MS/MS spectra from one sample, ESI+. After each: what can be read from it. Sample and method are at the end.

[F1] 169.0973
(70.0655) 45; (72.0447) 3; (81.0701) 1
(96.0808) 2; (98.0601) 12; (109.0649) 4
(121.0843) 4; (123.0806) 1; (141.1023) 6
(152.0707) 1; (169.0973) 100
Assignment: Likely Cyclo(-Ala-Pro), CC1N=C(O)C2CCCN2C1=O (C8H12N2O2, [M+H]+). Class: Carboxylic acids and derivatives. Retention 1.6 min.
Chance of each structure for C8H12N2O2 [M+H]+: Cyclo(-Ala-Pro), CC1N=C(O)C2CCCN2C1=O: 0.71 | none of these: 0.29
Peaks: 70.0655 C4H8N+ pyrrolinium (proline/pyrrolidine immonium) | 72.0447 C3H6NO+ loss of C5H7NO | 98.0601 C5H8NO+ loss of C3H5NO | 109.0649 C7H9O+ loss of CH4N2O | 141.1023 C7H13N2O+ loss of CO | 169.0973 precursor

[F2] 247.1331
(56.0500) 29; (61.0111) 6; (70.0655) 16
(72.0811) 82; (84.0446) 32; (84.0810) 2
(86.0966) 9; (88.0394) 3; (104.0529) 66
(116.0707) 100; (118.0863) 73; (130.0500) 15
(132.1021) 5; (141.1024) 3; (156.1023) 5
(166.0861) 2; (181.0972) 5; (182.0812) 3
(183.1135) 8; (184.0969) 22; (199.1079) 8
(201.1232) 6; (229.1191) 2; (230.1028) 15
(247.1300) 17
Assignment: By mass alone: 86.0966 C5H12N+, 84.0446 C4H6NO+, 72.0811 C4H10N+, 70.0655 C4H8N+, 56.0500 C3H6N+. Often a marker: 84.0446 (glutamate or glutamine fragment), 70.0655 (proline immonium); isomers are possible. Formula: undetermined. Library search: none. Retention 1.6 min.

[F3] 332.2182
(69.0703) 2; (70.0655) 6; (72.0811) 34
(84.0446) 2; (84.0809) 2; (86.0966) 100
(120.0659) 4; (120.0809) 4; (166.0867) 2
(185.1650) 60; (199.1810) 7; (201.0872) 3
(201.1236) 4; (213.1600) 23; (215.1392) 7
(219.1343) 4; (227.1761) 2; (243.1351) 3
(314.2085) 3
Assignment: C15H30N3O5+; most likely C15H29N3O5 as [M+H]+. No structure assigned. Class: Polypeptides. Retention 1.6 min.
Chance of each structure for C15H29N3O5 [M+H]+: Ile-Ile-Ser, CCC(C)C(N)C(=O)NC(C(=O)NC(CO)C(=O)O)C(C)CC: 0.09 | Ile-Leu-Ser, CCC(C)C(N)C(=O)NC(CC(C)C)C(=O)NC(CO)C(=O)O: 0.08 | Leu-Ile-Ser, CCC(C)C(NC(=O)C(N)CC(C)C)C(=O)NC(CO)C(=O)O: 0.07 | Leu-Leu-Ser, CC(C)CC(N)C(=O)NC(CC(C)C)C(=O)NC(CO)C(=O)O: 0.05 | none of these: 0.71
Peaks: 70.0655 C4H8N+ | 72.0811 C4H10N+ | 86.0966 C5H12N+ | 185.1650 C10H21N2O+ | 199.1810 C11H23N2O+ | 213.1600 C11H21N2O2+ | 215.1392 C10H19N2O3+

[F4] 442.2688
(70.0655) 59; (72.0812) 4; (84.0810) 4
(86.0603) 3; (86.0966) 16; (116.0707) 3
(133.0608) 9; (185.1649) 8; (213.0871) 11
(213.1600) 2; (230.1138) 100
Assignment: By mass alone: 86.0966 C5H12N+, 70.0655 C4H8N+. Often a marker: 86.0966 (leucine or isoleucine immonium), 70.0655 (proline immonium); isomers are possible. Formula: undetermined. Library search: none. Retention 1.7 min.

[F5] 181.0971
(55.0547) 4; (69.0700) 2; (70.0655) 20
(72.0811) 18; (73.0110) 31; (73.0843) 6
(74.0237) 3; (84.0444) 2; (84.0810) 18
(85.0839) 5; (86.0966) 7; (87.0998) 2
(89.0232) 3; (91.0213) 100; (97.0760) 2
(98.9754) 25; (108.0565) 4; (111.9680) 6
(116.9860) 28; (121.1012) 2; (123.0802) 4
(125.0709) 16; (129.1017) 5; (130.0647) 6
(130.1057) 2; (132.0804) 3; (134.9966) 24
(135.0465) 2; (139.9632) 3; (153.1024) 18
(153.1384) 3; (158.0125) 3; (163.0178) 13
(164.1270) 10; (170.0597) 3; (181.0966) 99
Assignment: The ion is C9H13N2O2+. This scan alone may not settle the call. Some main peaks are unassigned, so the spectrum may be mixed. Retention 1.7 min.

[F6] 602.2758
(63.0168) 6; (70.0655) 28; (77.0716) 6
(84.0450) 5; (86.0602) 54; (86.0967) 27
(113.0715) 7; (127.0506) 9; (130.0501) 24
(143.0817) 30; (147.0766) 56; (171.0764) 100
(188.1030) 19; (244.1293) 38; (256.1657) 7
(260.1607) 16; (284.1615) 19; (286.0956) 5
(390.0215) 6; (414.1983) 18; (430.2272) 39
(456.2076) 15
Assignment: By mass alone: 171.0764 C7H11N2O3+, 147.0766 C5H11N2O3+, 143.0817 C6H11N2O2+, 130.0501 C5H8NO3+, 127.0506 C5H7N2O2+, 113.0715 C5H9N2O+, 86.0967 C5H12N+, 86.0602 C4H8NO+, 84.0450 C4H6NO+, 70.0655 C4H8N+. Often a marker: 86.0967 (leucine or isoleucine immonium), 70.0655 (proline immonium); isomers are possible. Formula: undetermined. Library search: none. Retention 1.7 min.

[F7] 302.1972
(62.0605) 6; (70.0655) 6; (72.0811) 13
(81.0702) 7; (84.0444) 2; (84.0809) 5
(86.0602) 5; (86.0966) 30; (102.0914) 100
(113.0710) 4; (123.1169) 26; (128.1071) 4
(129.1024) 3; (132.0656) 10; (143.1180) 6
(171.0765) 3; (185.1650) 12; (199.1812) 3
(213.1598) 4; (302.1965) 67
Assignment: C15H28NO5+; most likely C15H27NO5 as [M+H]+. No structure assigned. Retention 1.7 min.
Chance of each structure for C15H27NO5 [M+H]+: CC1(C)CC(OC(=O)CCC(=O)O)CC(C)(C)N1CCO: 0.18 | CCON1C(C)(C)CC(OC(=O)CCC(=O)O)CC1(C)C: 0.05 | none of these: 0.77
Peaks: 62.0605 C2H8NO+ | 70.0655 C4H8N+ | 72.0811 C4H10N+ | 81.0702 C6H9+ | 84.0809 C5H10N+ | 86.0602 C4H8NO+ | 86.0966 C5H12N+ | 102.0914 C5H12NO+ | 123.1169 C9H15+ | 128.1071 C7H14NO+ | 132.0656 C5H10NO3+ | 302.1965 precursor

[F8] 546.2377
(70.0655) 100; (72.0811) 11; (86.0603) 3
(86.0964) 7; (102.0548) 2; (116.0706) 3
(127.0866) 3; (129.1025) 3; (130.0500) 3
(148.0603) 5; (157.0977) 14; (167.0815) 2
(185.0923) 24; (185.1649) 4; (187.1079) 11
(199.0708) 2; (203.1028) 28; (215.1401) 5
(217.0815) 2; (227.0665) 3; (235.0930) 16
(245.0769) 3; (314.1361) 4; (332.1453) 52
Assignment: By mass alone: 157.0977 C7H13N2O2+, 86.0964 C5H12N+, 72.0811 C4H10N+, 70.0655 C4H8N+. Often a marker: 70.0655 (proline immonium); isomers are possible. Formula: undetermined. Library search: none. Retention 1.8 min.

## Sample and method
Organism or sample type: Bacteroides thetaiotaomicron
Acquired on: Q Exactive
Sample: extract: C18 SPE, methanol-water (1:1); strain: VPI-5482; time: 0 h; method: C18 reverse phase, positive mode, Q Exactive; medium: PSB; treatment: Onions extract
Dataset: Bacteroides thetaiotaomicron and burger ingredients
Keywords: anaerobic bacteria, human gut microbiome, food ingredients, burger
